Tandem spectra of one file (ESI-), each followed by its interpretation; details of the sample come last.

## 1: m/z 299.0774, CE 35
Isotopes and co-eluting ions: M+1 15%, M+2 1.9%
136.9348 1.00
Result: Tentative composition C13H15O8-. May be an in-source fragment. Some main peaks are unassigned, so the spectrum may be mixed. tR 35.5 min.

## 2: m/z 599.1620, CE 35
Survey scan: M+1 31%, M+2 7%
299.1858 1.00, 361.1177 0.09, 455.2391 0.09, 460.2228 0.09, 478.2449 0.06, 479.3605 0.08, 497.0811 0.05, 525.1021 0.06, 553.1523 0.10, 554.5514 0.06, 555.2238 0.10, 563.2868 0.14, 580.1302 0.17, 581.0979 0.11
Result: Tentative composition C26H31O16-. tR 35.5 min.

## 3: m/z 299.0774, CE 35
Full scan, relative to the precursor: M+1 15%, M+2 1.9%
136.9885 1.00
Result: Tentative composition C13H15O8-. May be an in-source fragment. Estimated probability 0.80. tR 35.6 min.

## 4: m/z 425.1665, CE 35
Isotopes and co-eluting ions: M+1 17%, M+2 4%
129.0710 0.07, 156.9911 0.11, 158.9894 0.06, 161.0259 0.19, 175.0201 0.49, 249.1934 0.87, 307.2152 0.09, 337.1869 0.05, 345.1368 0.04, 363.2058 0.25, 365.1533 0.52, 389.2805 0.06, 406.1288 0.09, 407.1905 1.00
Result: Tentative composition C17H29O12-. A better scan would help confirm this. Some main peaks are unassigned, so the spectrum may be mixed. tR 36.1 min.

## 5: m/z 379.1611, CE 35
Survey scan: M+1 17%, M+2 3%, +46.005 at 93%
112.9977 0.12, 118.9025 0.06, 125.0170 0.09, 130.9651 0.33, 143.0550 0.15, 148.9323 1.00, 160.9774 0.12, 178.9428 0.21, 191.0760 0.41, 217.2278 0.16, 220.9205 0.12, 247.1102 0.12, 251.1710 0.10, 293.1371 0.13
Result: Tentative composition C16H27O10-. This ion alone may not settle the call. Some main peaks are unassigned, so the spectrum may be mixed. tR 36.4 min.

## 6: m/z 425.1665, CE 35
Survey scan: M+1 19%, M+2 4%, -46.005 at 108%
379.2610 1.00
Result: Tentative composition C17H29O12-. A better scan would help confirm this. Some main peaks are unassigned, so the spectrum may be mixed. tR 36.4 min.

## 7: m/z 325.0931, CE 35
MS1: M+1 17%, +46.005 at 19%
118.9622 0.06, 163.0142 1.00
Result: Tentative composition C15H17O8-. A better scan would help confirm this. Some main peaks are unassigned, so the spectrum may be mixed. tR 36.7 min.

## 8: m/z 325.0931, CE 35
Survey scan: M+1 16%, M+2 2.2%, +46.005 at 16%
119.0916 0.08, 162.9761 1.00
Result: Tentative composition C15H17O8-. A better scan would help confirm this. Some main peaks are unassigned, so the spectrum may be mixed. tR 36.7 min.

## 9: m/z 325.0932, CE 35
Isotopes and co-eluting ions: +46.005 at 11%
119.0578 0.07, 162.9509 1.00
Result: Composition C15H17O8-; not identified further. May be an in-source fragment. Some main peaks are unassigned, so the spectrum may be mixed. tR 36.8 min.

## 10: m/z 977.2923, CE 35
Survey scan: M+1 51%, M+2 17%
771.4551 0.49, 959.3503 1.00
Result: Tentative composition C45H53O24-. A better scan would help confirm this. Some main peaks are unassigned, so the spectrum may be mixed. tR 36.9 min.

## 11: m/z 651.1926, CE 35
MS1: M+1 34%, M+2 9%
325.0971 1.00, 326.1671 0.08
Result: Composition C30H35O16-; not identified further. A better scan would help confirm this. Some main peaks are unassigned, so the spectrum may be mixed. tR 36.9 min.

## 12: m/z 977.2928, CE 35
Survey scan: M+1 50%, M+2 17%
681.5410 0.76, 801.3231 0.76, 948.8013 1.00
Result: Tentative composition C45H53O24-. A better scan would help confirm this. Some main peaks are unassigned, so the spectrum may be mixed. tR 36.9 min.

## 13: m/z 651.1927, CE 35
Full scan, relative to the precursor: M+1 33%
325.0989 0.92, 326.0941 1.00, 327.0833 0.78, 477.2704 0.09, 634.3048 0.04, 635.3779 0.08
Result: Tentative composition C30H35O16-. tR 37.0 min.

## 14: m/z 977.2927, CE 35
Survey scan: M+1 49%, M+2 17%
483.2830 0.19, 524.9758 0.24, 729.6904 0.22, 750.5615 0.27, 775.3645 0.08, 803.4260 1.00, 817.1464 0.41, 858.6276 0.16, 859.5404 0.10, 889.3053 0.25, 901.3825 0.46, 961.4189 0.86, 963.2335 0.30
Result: Tentative composition C45H53O24-. A better scan would help confirm this. Some main peaks are unassigned, so the spectrum may be mixed. tR 37.0 min.

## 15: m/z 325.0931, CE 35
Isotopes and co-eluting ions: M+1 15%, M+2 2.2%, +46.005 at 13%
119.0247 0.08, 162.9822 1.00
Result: Tentative composition C15H17O8-. A better scan would help confirm this. Some main peaks are unassigned, so the spectrum may be mixed. tR 37.2 min.

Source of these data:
Listed for the study as a whole: Petroselinum crispum, blank sample
Acquired on: LTQ-FT (Thermo Fisher Scientific)
Run details: tissue: shoot; cultivar: Paramount; treatment: greenhouse grown, 15N labeled
Dataset: LC-MS analysis of parsley
